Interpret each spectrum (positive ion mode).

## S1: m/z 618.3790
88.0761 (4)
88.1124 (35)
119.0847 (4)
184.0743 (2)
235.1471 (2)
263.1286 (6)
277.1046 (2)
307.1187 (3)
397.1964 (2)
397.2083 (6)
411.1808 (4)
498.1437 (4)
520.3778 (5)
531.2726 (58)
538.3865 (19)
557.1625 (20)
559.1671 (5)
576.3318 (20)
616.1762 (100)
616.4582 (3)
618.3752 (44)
Losses from the precursor: C3H6 to 576.3318. Fragments with one fitting formula: 88.1124 C5H14N+. It comes off at 175 s.

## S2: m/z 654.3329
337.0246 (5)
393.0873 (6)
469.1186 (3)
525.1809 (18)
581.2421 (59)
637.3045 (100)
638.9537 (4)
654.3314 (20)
[M+NH4]+ of C33H50O8P2; best candidate, uncertain: CC(C)(C)c1ccc(OP2(=O)OCC3(CO2)COP(=O)(Oc2ccc(C(C)(C)C)cc2C(C)(C)C)OC3)c(C(C)(C)C)c1. It comes off at 158 s.
Peaks:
  m/z 654.3314 C33H54NO8P2+ (precursor)
  m/z 637.3045 C33H51O8P2+ (loss of NH3)
  m/z 581.2421 C29H43O8P2+ (loss of C4H11N)
  m/z 525.1809 C25H35O8P2+ (loss of C8H19N)
  m/z 393.0873 C15H23O8P2+
Ranked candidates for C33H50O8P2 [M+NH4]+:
  CC(C)(C)c1ccc(OP2(=O)OCC3(CO2)COP(=O)(Oc2ccc(C(C)(C)C)cc2C(C)(C)C)OC3)c(C(C)(C)C)c1 (0.63)
  none of these (0.37)

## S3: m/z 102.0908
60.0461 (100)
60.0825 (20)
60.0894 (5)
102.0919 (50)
Tentative composition C5H12NO+. It comes off at 183 s.

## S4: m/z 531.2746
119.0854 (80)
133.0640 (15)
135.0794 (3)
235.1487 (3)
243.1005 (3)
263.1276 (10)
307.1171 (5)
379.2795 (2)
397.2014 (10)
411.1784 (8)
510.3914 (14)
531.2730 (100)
Tentative composition C33H39O6+. This ion alone may not settle the call. It comes off at 174 s.
Peaks:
  m/z 531.2730 C33H39O6+ (precursor)
  m/z 411.1784 C24H27O6+ (loss of C9H12)
  m/z 397.2014 C24H29O5+ (loss of C9H10O)
  m/z 307.1171 C16H19O6+
  m/z 263.1276 C15H19O4+
  m/z 133.0640 C9H9O+
  m/z 119.0854 C9H11+

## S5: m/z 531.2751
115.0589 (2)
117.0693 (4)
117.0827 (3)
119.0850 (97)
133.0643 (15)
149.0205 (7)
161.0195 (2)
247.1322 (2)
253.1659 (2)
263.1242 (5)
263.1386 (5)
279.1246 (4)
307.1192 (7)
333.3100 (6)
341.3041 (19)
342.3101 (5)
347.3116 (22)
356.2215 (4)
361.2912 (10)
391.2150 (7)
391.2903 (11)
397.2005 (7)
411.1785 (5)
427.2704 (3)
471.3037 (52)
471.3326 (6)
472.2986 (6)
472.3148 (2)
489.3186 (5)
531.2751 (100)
Tentative composition C33H39O6+. This ion alone may not settle the call. It comes off at 139 s.

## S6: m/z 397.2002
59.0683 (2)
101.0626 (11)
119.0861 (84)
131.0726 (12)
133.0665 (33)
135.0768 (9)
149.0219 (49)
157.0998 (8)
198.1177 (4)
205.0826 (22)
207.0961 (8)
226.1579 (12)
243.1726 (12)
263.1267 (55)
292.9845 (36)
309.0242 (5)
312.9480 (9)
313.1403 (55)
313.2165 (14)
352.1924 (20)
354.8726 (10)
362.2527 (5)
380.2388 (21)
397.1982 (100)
The ion is C24H29O5+. This scan alone may not settle the call. It comes off at 187 s.

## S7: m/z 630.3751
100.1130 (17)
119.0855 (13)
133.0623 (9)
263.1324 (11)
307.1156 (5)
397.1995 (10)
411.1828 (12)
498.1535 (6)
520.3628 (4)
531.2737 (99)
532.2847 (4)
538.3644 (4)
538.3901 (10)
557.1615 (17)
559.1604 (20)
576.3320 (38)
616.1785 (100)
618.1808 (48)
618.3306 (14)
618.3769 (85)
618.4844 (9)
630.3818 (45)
Fragments with one fitting formula: 119.0855 C9H11+, 100.1130 C6H14N+. It comes off at 175 s.

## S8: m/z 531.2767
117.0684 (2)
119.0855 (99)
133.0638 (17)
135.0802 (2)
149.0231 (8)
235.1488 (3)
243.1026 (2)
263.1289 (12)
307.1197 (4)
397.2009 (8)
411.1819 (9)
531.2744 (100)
Tentative composition C33H39O6+. This ion alone may not settle the call. It comes off at 162 s.
Peaks:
  m/z 531.2744 C33H39O6+ (precursor)
  m/z 411.1819 C24H27O6+ (loss of C9H12)
  m/z 397.2009 C24H29O5+ (loss of C9H10O)
  m/z 263.1289 C15H19O4+
  m/z 149.0231 C8H5O3+
  m/z 133.0638 C9H9O+
  m/z 119.0855 C9H11+

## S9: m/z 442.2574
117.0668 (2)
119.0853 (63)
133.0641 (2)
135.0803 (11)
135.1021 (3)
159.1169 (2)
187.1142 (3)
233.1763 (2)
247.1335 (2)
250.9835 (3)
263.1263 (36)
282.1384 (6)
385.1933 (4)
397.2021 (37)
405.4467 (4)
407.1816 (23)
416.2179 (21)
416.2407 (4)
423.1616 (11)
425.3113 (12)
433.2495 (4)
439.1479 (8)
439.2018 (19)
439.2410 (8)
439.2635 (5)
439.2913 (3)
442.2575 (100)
Tentative formulas, best first: C26H36NO5+ (40% of fragment height). It comes off at 60 s.

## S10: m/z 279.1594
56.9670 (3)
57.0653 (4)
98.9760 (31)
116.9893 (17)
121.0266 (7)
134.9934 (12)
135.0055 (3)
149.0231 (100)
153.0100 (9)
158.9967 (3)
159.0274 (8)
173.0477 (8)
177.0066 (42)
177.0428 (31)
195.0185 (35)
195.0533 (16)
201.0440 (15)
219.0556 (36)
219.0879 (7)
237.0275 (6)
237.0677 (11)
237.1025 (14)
Likely formula C16H22O4 ([M+H]+, ion C16H23O4+). Much of the strong signal is not assigned to this ion. It comes off at 299 s.

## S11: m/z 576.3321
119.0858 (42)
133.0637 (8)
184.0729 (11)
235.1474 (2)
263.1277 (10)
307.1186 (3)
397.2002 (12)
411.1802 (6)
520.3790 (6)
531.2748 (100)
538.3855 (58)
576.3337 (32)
Losses from the precursor: C2H7N to 531.2748. Fragments with one fitting formula: 119.0858 C9H11+. It comes off at 174 s.

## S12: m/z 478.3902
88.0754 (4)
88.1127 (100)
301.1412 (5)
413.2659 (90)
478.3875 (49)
Tentative composition C29H52NO4+. This scan alone may not settle the call. It comes off at 297 s.
Peaks:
  m/z 478.3875 C29H52NO4+ (precursor)
  m/z 88.1127 C5H14N+

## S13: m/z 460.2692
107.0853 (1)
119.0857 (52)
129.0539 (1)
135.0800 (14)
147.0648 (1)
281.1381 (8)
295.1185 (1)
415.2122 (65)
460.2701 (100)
Tentative composition C26H38NO6+. It comes off at 37 s.
Peaks:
  m/z 460.2701 C26H38NO6+ (precursor)
  m/z 415.2122 C24H31O6+ (loss of C2H7N)
  m/z 281.1381 C15H21O5+ (loss of C11H17NO)
  m/z 135.0800 C9H11O+
  m/z 119.0857 C9H11+

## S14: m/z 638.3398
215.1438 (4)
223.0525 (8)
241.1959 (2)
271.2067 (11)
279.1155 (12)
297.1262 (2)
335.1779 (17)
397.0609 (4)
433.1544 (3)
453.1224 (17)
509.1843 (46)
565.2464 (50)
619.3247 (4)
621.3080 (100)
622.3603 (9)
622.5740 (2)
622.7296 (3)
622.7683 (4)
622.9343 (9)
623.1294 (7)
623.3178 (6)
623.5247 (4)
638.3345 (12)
Tentative composition C33H54NO7P2+. It comes off at 284 s.
Peaks:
  m/z 638.3345 C33H54NO7P2+ (precursor)
  m/z 621.3080 C33H51O7P2+ (loss of NH3)
  m/z 565.2464 C29H43O7P2+ (loss of C4H11N)
  m/z 509.1843 C25H35O7P2+ (loss of C8H19N)
  m/z 453.1224 C21H27O7P2+ (loss of C12H27N)
  m/z 397.0609 C17H19O7P2+
  m/z 271.2067 C19H27O+
  m/z 215.1438 C15H19O+
Ranked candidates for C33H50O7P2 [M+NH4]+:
  CC(C)(C)c1ccc(OP2OCC3(CO2)COP(=O)(Oc2ccc(C(C)(C)C)cc2C(C)(C)C)OC3)c(C(C)(C)C)c1 (0.39)
  none of these (0.61)

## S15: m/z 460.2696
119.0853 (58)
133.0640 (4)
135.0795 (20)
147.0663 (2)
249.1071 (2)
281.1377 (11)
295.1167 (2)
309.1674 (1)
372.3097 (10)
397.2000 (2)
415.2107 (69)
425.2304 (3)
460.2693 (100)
Tentative composition C26H38NO6+. It comes off at 65 s.
Peaks:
  m/z 460.2693 C26H38NO6+ (precursor)
  m/z 415.2107 C24H31O6+ (loss of C2H7N)
  m/z 281.1377 C15H21O5+ (loss of C11H17NO)
  m/z 135.0795 C9H11O+
  m/z 133.0640 C9H9O+
  m/z 119.0853 C9H11+

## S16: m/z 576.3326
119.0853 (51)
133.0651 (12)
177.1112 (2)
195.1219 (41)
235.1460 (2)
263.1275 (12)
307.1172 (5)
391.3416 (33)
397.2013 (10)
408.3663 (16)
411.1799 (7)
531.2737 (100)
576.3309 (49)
Losses from the precursor: C2H7N to 531.2737. Fragments with one fitting formula: 119.0853 C9H11+. It comes off at 159 s.

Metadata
Sample origin: Mus musculus
Sample metadata: material: plasma; treatment: maternal Mediterranean diet plus BPA; time: 10 months
Study: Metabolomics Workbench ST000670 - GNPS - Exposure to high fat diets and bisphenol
